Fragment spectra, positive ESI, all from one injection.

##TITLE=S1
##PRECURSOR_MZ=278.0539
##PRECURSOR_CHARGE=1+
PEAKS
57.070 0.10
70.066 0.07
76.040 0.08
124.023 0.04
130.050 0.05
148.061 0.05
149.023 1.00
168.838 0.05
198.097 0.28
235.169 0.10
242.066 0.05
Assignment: Losses from the precursor: SO3 to 198.097. Small ions: 130.050 C5H8NO3+, 76.040 C2H6NO2+, 70.066 C4H8N+, 57.070 C4H9+. Candidate ion formulas, none certain: C8H13N3O6P+ (score 0.28, explains 60%). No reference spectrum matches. Observed at 2.3 min.

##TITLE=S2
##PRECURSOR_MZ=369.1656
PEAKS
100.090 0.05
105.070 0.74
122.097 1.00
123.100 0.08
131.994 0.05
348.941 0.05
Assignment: Small ions: 122.097 C8H12N+, 105.070 C8H9+. Candidate ion formulas, none certain: C17H25N2O7+ (score 0.24, explains 66%). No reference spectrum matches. Observed at 2.4 min.

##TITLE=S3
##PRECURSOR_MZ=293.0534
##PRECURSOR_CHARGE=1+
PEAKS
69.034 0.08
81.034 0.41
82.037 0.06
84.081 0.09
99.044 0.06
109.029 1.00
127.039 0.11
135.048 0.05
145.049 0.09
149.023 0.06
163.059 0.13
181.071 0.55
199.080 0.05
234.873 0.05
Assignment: Candidate ion formulas, none certain: C9H14N2O7P+ (score 0.62, explains 76%). If right, neutral C9H13N2O7P, [M+H]+. Under C9H14N2O7P+: peaks explained: 149.023 C8H5O3+, 145.049 C6H9O4+, 127.039 C6H7O3+, 109.029 C6H5O2+, 99.044 C5H7O2+, 84.081 C5H10N+, 81.034 C5H5O+, 69.034 C4H5O+. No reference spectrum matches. Observed at 2.2 min.

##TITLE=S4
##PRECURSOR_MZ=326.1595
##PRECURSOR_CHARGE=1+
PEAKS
68.957 0.06
81.966 0.04
92.004 0.04
105.070 0.80 "C8H9+"
119.913 0.05
122.097 1.00 "C8H12N+"
123.100 0.06
148.142 0.04
149.928 0.05
Assignment: Tentative composition C16H24NO6+. This ion alone may not settle the call. Confidence 0.76. Observed at 2.4 min.

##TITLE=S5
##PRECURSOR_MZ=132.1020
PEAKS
55.935 0.09
64.975 0.39
64.979 0.06
73.065 0.06 "C4H9O+ (C2H5NO lost)"
84.045 0.03
85.048 0.03
86.097 1.00 "C5H12N+ (CH2O2 lost)"
87.100 0.03
88.022 0.08
90.904 0.32
90.948 0.04
105.070 0.03
108.914 0.05
132.102 0.08 "C6H14NO2+ precursor"
Assignment: Likely formula C6H13NO2 ([M+H]+, ion C6H14NO2+). Confidence 0.89. Observed at 2.2 min.
Chance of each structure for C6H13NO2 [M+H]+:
  Leucine, CC(C)CC(N)C(=O)O: 0.23
  Isoleucine, CCC(C)C(N)C(=O)O: 0.08
  not listed: 0.69

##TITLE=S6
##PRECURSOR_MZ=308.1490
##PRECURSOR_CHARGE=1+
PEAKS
53.957 0.04
73.957 0.04
80.082 0.05
105.070 0.90 "C8H9+"
106.074 0.06
122.097 1.00 "C8H12N+ (C8H10O5 lost)"
129.132 0.05
171.166 0.06
183.996 0.05
188.092 0.09 "C8H14NO4+ (C8H8O lost)"
202.055 0.05
Assignment: Tentative composition C16H22NO5+. Confidence 0.81. Observed at 2.4 min.

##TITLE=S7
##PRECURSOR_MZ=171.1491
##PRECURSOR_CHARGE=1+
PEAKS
55.055 0.03 "C4H7+ (C5H12N2O lost)"
57.070 0.02 "C4H9+ (C5H10N2O lost)"
59.050 0.01
69.070 0.07 "C5H9+ (C4H10N2O lost)"
72.045 0.24 "C3H6NO+ (C6H13N lost)"
81.034 0.02
83.086 0.10 "C6H11+ (C3H8N2O lost)"
89.071 0.52 "C3H9N2O+ (C6H10 lost)"
93.070 0.01
97.101 0.02 "C7H13+ (C2H6N2O lost)"
111.081 0.03 "C7H11O+ (C2H8N2 lost)"
125.133 0.02
153.128 0.01
171.149 1.00 "C9H19N2O+ precursor"
Assignment: Tentatively 3-Cyclohexyl-1,1-dimethylurea, CN(C)C(=O)NC1CCCCC1 (C9H18N2O, [M+H]+). Confidence 0.61. Observed at 2.4 min.
Chance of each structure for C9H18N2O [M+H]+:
  3-Cyclohexyl-1,1-dimethylurea, CN(C)C(=O)NC1CCCCC1: 0.61
  not listed: 0.39

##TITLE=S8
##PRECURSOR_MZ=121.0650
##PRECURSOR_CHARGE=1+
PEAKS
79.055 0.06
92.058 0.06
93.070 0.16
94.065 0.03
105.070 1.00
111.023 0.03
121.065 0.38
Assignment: The ion is C8H9O+. Observed at 2.3 min.

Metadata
Sample origin: Pavona decussata
Instrument: ThermoTM Q-ExactiveTM mass spectrometer
Preparation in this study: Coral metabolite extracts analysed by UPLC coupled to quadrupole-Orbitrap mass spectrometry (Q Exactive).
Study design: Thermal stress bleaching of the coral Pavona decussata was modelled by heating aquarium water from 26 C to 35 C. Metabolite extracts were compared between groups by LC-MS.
Material: coral
Project: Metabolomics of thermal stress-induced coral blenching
